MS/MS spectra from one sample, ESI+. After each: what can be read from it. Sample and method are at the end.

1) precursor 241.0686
60-100%: 181.0472 [C7H10NaO4+],241.0681 [C9H14NaO6+ (precursor)]
25-60%: 159.0652 [C7H11O4+]
0-5%: 215.9242,218.1689,238.8912,198.9329,145.9756
Result: Tentatively triacetin, CC(=O)OCC(COC(C)=O)OC(C)=O (C9H14O6, [M+Na]+). Estimated probability 0.62. RT 176 s.
Chance of each structure for C9H14O6 [M+Na]+: triacetin, CC(=O)OCC(COC(C)=O)OC(C)=O (0.62); dimethyl 3-acetyloxypentanedioate, COC(=O)CC(CC(=O)OC)OC(C)=O (0.03); none of these (0.35)

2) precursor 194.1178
60-100%: 194.1177 [C11H16NO2+ (precursor)],135.0441 [C8H7O2+]
5-25%: 58.0656 [C3H8N+]
0-5%: 107.0492 [C7H7O+],136.0472
Result: Tentatively (4-carboxyphenyl)methyl-trimethylazanium, C[N+](C)(C)Cc1ccc(C(=O)O)cc1 (C11H16NO2, [M]+). Estimated probability 0.58. RT 184 s.
Chance of each structure for C11H16NO2 [M]+: (4-carboxyphenyl)methyl-trimethylazanium, C[N+](C)(C)Cc1ccc(C(=O)O)cc1 (0.58); (3-carboxyphenyl)methyl-trimethylazanium, C[N+](C)(C)Cc1cccc(C(=O)O)c1 (0.06); none of these (0.36)

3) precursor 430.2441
60-100%: 216.1234 [C10H18NO4+]
25-60%: 159.0654 [C7H11O4+ (*CCOC(=O)CCC(=O)OC)],123.1168 [C9H15+]
5-25%: 430.2439 [C21H36NO8+ (precursor)],115.0391 [C5H7O3+ (*C(=O)CCC(=O)OC)],102.0913 [C5H12NO+],81.0699 [C6H9+],84.0809 [C5H10N+ tetrahydropyridinium (piperidine type)],99.0441 [C5H7O2+]
0-5%: 176.0918,217.1274
Result: [M+H]+ of C21H35NO8, probably COC(=O)CCC(=O)OCCN1C(C)(C)CC(OC(=O)CCC(=O)OC)CC1(C)C. Estimated probability 0.78. RT 185 s.
Chance of each structure for C21H35NO8 [M+H]+: COC(=O)CCC(=O)OCCN1C(C)(C)CC(OC(=O)CCC(=O)OC)CC1(C)C (0.78); none of these (0.22)

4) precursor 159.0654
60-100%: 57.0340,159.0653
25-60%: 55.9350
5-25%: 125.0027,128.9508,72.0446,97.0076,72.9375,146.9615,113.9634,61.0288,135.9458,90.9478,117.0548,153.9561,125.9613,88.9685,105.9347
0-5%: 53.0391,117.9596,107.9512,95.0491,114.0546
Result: Ion formula probably C7H11O4+. RT 186 s.

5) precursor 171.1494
60-100%: 89.0710 [C3H9N2O+],171.1494 [C9H19N2O+ (precursor)],72.0447 [C3H6NO+]
5-25%: 83.0855 [C6H11+],148.9770,55.0547 [C4H7+],130.9668
0-5%: 93.0575,107.9507,125.9606
Result: Likely formula C9H18N2O ([M+H]+, ion C9H19N2O+). Estimated probability 0.90. RT 189 s.
Chance of each structure for C9H18N2O [M+H]+: 3-Cyclohexyl-1,1-dimethylurea, CN(C)C(=O)NC1CCCCC1 (0.28); none of these (0.72)

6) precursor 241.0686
60-100%: 181.0473 [C7H10NaO4+],241.0685 [C9H14NaO6+ (precursor)]
25-60%: 159.0656 [C7H11O4+]
0-5%: 204.1192,119.8594,66.9107,53.0232
Result: Tentatively triacetin, CC(=O)OCC(COC(C)=O)OC(C)=O (C9H14O6, [M+Na]+). Estimated probability 0.62. RT 206 s.
Chance of each structure for C9H14O6 [M+Na]+: triacetin, CC(=O)OCC(COC(C)=O)OC(C)=O (0.62); dimethyl 3-acetyloxypentanedioate, COC(=O)CC(CC(=O)OC)OC(C)=O (0.05); none of these (0.33)

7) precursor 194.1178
60-100%: 194.1178 [C11H16NO2+ (precursor)],135.0441 [C8H7O2+]
5-25%: 58.0657 [C3H8N+]
0-5%: 107.0491 [C7H7O+]
Result: Tentatively (4-carboxyphenyl)methyl-trimethylazanium, C[N+](C)(C)Cc1ccc(C(=O)O)cc1 (C11H16NO2, [M]+). Estimated probability 0.58. RT 214 s.
Chance of each structure for C11H16NO2 [M]+: (4-carboxyphenyl)methyl-trimethylazanium, C[N+](C)(C)Cc1ccc(C(=O)O)cc1 (0.58); (3-carboxyphenyl)methyl-trimethylazanium, C[N+](C)(C)Cc1cccc(C(=O)O)c1 (0.06); none of these (0.36)

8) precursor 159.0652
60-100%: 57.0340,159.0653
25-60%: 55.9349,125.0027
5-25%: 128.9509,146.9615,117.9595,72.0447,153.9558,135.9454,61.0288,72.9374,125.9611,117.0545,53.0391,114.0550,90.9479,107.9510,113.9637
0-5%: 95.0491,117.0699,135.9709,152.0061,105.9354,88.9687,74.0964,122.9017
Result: Ion formula probably C7H11O4+. RT 216 s.

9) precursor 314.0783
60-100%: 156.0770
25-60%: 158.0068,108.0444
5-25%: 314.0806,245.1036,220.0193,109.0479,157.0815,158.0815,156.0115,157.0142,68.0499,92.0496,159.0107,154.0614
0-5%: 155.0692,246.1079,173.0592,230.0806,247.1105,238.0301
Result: By mass alone: 158.0815 C7H12NO3+, 156.0770 C6H10N3O2+, 108.0444 C6H6NO+, 92.0496 C6H6N+, 68.0499 C4H6N+. RT 216 s.

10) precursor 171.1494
60-100%: 171.1493 [C9H19N2O+ (precursor)],89.0711 [C3H9N2O+],72.0447 [C3H6NO+]
5-25%: 83.0859 [C6H11+],148.9768,55.0547 [C4H7+],130.9666
0-5%: 93.0575,92.0495,107.9506
Result: Likely formula C9H18N2O ([M+H]+, ion C9H19N2O+). Estimated probability 0.90. RT 219 s.
Chance of each structure for C9H18N2O [M+H]+: 3-Cyclohexyl-1,1-dimethylurea, CN(C)C(=O)NC1CCCCC1 (0.28); none of these (0.72)

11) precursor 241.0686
60-100%: 181.0472 [C7H10NaO4+],241.0684 [C9H14NaO6+ (precursor)]
25-60%: 159.0653 [C7H11O4+]
5-25%: 84.9957
0-5%: 225.2761,50.0303
Result: Tentatively triacetin, CC(=O)OCC(COC(C)=O)OC(C)=O (C9H14O6, [M+Na]+). Estimated probability 0.63. RT 236 s.
Chance of each structure for C9H14O6 [M+Na]+: triacetin, CC(=O)OCC(COC(C)=O)OC(C)=O (0.63); dimethyl 3-acetyloxypentanedioate, COC(=O)CC(CC(=O)OC)OC(C)=O (0.05); none of these (0.32)

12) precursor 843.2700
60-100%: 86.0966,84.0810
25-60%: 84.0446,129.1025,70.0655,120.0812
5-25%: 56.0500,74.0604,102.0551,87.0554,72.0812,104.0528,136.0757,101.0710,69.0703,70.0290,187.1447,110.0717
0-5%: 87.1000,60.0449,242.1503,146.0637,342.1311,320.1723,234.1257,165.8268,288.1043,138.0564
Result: By mass alone: 136.0757 C8H10NO+, 129.1025 C6H13N2O+, 120.0812 C8H10N+, 102.0551 C4H8NO2+, 101.0710 C4H9N2O+, 87.0554 C3H7N2O+, 86.0966 C5H12N+, 84.0810 C5H10N+, 84.0446 C4H6NO+, 74.0604 C3H8NO+, 72.0812 C4H10N+, 70.0655 C4H8N+, 70.0290 C3H4NO+, 69.0703 C5H9+, 56.0500 C3H6N+. RT 241 s.

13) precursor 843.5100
60-100%: 86.0965 [C5H12N+],129.1023 [C6H13N2O+],84.0810 [C5H10N+]
25-60%: 84.0446 [C4H6NO+],70.0655 [C4H8N+],74.0603 [C3H8NO+],56.0500 [C3H6N+],120.0809 [C8H10N+]
5-25%: 102.0550 [C4H8NO2+],87.0554 [C3H7N2O+],72.0810 [C4H10N+],104.0529 [C4H10NS+],136.0758 [C8H10NO+],101.0710 [C4H9N2O+],110.0715,69.0703 [C5H9+]
0-5%: 187.1446 [C9H19N2O2+],61.0110 [C2H5S+],60.0449 [C2H6NO+],146.0634 [C6H12NOS+],129.0657,174.0589,70.0291,98.0602,76.0219,85.0840,175.0865,697.6460
Result: Ion formula probably C40H79N2O12S2+. Another ion of the same compound would help confirm this. Estimated probability 0.52. RT 242 s.

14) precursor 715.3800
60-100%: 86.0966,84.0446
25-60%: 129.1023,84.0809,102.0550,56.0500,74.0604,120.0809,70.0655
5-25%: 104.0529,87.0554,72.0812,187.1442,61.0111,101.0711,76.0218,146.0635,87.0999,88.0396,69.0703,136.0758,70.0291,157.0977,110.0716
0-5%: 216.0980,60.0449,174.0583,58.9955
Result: By mass alone: 157.0977 C7H13N2O2+, 136.0758 C8H10NO+, 129.1023 C6H13N2O+, 120.0809 C8H10N+, 102.0550 C4H8NO2+, 101.0711 C4H9N2O+, 88.0396 C3H6NO2+, 87.0554 C3H7N2O+, 86.0966 C5H12N+, 84.0809 C5H10N+, 84.0446 C4H6NO+, 74.0604 C3H8NO+, 72.0812 C4H10N+, 70.0655 C4H8N+, 70.0291 C3H4NO+, 69.0703 C5H9+, 56.0500 C3H6N+. RT 243 s.

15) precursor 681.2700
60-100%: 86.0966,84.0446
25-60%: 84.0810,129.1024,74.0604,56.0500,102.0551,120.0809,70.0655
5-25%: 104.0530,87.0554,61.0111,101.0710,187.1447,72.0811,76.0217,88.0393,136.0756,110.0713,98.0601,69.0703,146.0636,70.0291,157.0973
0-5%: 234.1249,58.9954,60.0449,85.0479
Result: By mass alone: 157.0973 C7H13N2O2+, 129.1024 C6H13N2O+, 120.0809 C8H10N+, 110.0713 C5H8N3+, 102.0551 C4H8NO2+, 101.0710 C4H9N2O+, 98.0601 C5H8NO+, 88.0393 C3H6NO2+, 87.0554 C3H7N2O+, 86.0966 C5H12N+, 84.0810 C5H10N+, 84.0446 C4H6NO+, 74.0604 C3H8NO+, 72.0811 C4H10N+, 70.0655 C4H8N+, 70.0291 C3H4NO+, 69.0703 C5H9+, 56.0500 C3H6N+. RT 245 s.

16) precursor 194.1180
60-100%: 194.1177 [C11H16NO2+ (precursor)],135.0441 [C8H7O2+]
5-25%: 58.0656 [C3H8N+]
0-5%: 107.0493 [C7H7O+],136.0476
Result: Tentatively (4-carboxyphenyl)methyl-trimethylazanium, C[N+](C)(C)Cc1ccc(C(=O)O)cc1 (C11H16NO2, [M]+). Estimated probability 0.58. RT 245 s.
Chance of each structure for C11H16NO2 [M]+: (4-carboxyphenyl)methyl-trimethylazanium, C[N+](C)(C)Cc1ccc(C(=O)O)cc1 (0.58); (3-carboxyphenyl)methyl-trimethylazanium, C[N+](C)(C)Cc1cccc(C(=O)O)c1 (0.06); none of these (0.36)

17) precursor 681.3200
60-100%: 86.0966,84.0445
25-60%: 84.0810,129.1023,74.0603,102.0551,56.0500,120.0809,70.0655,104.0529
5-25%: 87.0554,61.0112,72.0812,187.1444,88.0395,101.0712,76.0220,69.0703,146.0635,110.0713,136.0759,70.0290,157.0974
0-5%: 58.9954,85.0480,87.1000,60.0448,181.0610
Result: By mass alone: 157.0974 C7H13N2O2+, 136.0759 C8H10NO+, 129.1023 C6H13N2O+, 120.0809 C8H10N+, 110.0713 C5H8N3+, 102.0551 C4H8NO2+, 101.0712 C4H9N2O+, 88.0395 C3H6NO2+, 87.0554 C3H7N2O+, 86.0966 C5H12N+, 84.0810 C5H10N+, 84.0445 C4H6NO+, 74.0603 C3H8NO+, 72.0812 C4H10N+, 70.0655 C4H8N+, 70.0290 C3H4NO+, 69.0703 C5H9+, 56.0500 C3H6N+. Candidate ion formulas, none certain: C37H49N2O8S+ 0.14. RT 246 s.

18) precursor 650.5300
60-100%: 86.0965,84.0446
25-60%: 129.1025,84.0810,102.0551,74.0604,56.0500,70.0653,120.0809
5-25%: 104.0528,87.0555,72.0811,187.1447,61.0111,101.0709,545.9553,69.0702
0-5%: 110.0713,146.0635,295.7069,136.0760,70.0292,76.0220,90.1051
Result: By mass alone: 129.1025 C6H13N2O+, 120.0809 C8H10N+, 102.0551 C4H8NO2+, 101.0709 C4H9N2O+, 87.0555 C3H7N2O+, 86.0965 C5H12N+, 84.0810 C5H10N+, 84.0446 C4H6NO+, 74.0604 C3H8NO+, 72.0811 C4H10N+, 70.0653 C4H8N+, 69.0702 C5H9+, 56.0500 C3H6N+. Candidate ion formulas, none certain: C34H72N3O8+ 0.12. RT 247 s.

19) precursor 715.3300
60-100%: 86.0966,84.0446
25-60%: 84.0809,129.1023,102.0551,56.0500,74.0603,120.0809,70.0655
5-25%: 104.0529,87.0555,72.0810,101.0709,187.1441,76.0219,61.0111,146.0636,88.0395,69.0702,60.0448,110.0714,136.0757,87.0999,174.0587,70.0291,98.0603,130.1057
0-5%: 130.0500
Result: By mass alone: 129.1023 C6H13N2O+, 120.0809 C8H10N+, 110.0714 C5H8N3+, 102.0551 C4H8NO2+, 101.0709 C4H9N2O+, 98.0603 C5H8NO+, 88.0395 C3H6NO2+, 87.0555 C3H7N2O+, 86.0966 C5H12N+, 84.0809 C5H10N+, 84.0446 C4H6NO+, 74.0603 C3H8NO+, 72.0810 C4H10N+, 70.0655 C4H8N+, 70.0291 C3H4NO+, 69.0702 C5H9+, 60.0448 C2H6NO+, 56.0500 C3H6N+. RT 248 s.

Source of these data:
MS platform: Q Exactive
Study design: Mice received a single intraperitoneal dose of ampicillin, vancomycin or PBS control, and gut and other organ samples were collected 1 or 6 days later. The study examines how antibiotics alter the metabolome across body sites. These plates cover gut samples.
Run type: blank
Method: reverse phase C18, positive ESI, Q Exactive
Study: ABX 3D Mouse Plates 1-16
Tags: 3DMouse
MassIVE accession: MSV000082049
